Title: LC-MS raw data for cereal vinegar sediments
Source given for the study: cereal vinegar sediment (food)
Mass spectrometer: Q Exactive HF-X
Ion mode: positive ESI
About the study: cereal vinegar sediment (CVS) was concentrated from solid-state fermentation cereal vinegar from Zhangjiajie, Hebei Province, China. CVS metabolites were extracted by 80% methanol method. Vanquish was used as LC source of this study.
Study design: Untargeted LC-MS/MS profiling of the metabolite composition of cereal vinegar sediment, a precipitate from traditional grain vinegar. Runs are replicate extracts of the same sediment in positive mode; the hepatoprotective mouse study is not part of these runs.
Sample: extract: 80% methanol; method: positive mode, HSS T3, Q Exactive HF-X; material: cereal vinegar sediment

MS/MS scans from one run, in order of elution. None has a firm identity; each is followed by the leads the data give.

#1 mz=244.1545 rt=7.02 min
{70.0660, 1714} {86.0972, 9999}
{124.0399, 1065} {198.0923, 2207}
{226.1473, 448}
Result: Ranked ion formulas (unconfirmed): C12H22NO4+ (score 0.91, explains 60%). If right, neutral C12H21NO4, [M+H]+. If C12H22NO4+: peaks explained: 124.0399 C6H6NO2+, 86.0972 C5H12N+, 70.0660 C4H8N+.

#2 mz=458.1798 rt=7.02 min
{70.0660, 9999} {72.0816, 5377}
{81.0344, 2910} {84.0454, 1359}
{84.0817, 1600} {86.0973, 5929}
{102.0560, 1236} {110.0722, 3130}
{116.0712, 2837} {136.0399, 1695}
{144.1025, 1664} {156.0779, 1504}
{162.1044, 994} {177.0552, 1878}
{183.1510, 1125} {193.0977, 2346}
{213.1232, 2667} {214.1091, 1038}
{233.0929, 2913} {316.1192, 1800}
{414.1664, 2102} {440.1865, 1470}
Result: Fragments with one fitting formula: 144.1025 C7H14NO2+, 116.0712 C5H10NO2+, 102.0560 C4H8NO2+, 86.0973 C5H12N+, 84.0817 C5H10N+, 84.0454 C4H6NO+, 81.0344 C5H5O+, 72.0816 C4H10N+, 70.0660 C4H8N+. Commonly read as 86.0973 (leucine or isoleucine immonium), 84.0817 (lysine or pipecolate immonium), 70.0660 (proline immonium), though other structures fit.

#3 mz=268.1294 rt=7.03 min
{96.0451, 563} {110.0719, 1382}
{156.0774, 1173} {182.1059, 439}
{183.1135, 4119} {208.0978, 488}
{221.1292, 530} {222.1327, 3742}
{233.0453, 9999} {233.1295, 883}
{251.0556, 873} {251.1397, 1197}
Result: Fragments with one fitting formula: 156.0774 C6H10N3O2+, 110.0719 C5H8N3+, 96.0451 C5H6NO+.
